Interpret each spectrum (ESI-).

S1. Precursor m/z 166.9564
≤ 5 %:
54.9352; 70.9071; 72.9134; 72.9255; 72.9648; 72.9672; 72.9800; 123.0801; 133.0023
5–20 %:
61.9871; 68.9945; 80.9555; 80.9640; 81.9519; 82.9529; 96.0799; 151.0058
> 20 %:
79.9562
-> Reads as inorganic or metal-containing ion. It comes off at 1.1 min. Collision energy 35.

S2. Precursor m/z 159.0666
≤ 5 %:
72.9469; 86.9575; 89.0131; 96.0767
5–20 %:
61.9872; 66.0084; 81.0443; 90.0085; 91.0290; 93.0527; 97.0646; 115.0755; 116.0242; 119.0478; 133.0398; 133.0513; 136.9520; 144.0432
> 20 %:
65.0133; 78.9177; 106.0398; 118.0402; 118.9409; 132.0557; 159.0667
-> Tentative composition C8H7N4-. This scan alone may not settle the call. It comes off at 1.2 min. Collision energy 35.
Fragment ions: 159.0667: precursor; 144.0432: C7H4N4-•; 133.0513: C6H5N4- (C2H2 lost); 132.0557: C7H6N3- (HCN lost); 119.0478: C6H5N3-•; 118.0402: C6H4N3- (C2H3N lost); 106.0398: C5H4N3- (C3H3N lost); 91.0290: C5H3N2- (C3H4N2 lost); 90.0085: C4N3- (C4H7N lost); 81.0443: C4H5N2- (C4H2N2 lost); 65.0133: C3HN2- (C5H6N2 lost)

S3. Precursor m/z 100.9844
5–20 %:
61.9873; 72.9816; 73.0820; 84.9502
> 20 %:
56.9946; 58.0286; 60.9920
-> Mass differences fit CO2 to 56.9946. Formula: undetermined. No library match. It comes off at 1.2 min. Collision energy 35.

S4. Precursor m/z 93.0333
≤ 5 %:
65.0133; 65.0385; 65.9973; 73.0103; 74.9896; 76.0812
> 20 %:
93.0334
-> Mass differences fit CO to 65.0385. Low-mass fragments fit 65.0385 C5H5-. Formula: undetermined. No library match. It comes off at 1.3 min. Collision energy 35.

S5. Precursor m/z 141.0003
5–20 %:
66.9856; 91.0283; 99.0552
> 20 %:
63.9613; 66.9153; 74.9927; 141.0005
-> Ion C6H5O2S-, likely [M-H]- of C6H6O2S; structure open. It comes off at 1.3 min. Collision energy 35.

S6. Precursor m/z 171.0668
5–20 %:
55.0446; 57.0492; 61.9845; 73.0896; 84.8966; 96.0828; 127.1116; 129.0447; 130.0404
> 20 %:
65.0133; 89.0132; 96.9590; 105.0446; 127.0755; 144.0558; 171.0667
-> Tentative composition C9H7N4-. Possibly formed in the source. The spectrum may be mixed. It comes off at 1.3 min. Collision energy 35.

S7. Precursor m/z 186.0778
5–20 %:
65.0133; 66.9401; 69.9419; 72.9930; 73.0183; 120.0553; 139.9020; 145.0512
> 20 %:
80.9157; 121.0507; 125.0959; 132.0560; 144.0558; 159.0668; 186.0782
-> Ion C9H8N5-, likely [M-H]- of C9H9N5; structure open. This scan alone may not settle the call. It comes off at 1.3 min. Collision energy 35.
Fragment ions: 186.0782: precursor; 159.0668: C8H7N4- (HCN lost); 145.0512: C7H5N4- (C2H3N lost); 144.0558: C8H6N3- (CH2N2 lost); 132.0560: C7H6N3- (C2H2N2 lost); 121.0507: C5H5N4- (C4H3N lost); 120.0553: C6H6N3- (C3H2N2 lost); 65.0133: C3HN2- (C6H7N3 lost)

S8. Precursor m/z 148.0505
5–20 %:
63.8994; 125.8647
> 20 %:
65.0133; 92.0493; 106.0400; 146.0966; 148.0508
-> Mass differences fit C2H2O to 106.0400. Low-mass fragments fit 106.0400 C5H4N3-, 92.0493 C6H6N-. Formula: undetermined. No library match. It comes off at 1.3 min. Collision energy 35.

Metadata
MS platform: Q Exactive
Study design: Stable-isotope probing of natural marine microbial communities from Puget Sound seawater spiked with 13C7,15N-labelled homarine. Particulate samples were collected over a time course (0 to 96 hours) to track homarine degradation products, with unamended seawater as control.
Sample: setting: Puget Sound seawater, 8 m depth, summer; method: HILIC negative mode DDA; latitude and longitude as deposited: 48.15 N, 123.01 W; material: marine particulate matter on filter; time: 12 hours; dose: 90 nM; treatment: 13C7,15N-labelled homarine
Data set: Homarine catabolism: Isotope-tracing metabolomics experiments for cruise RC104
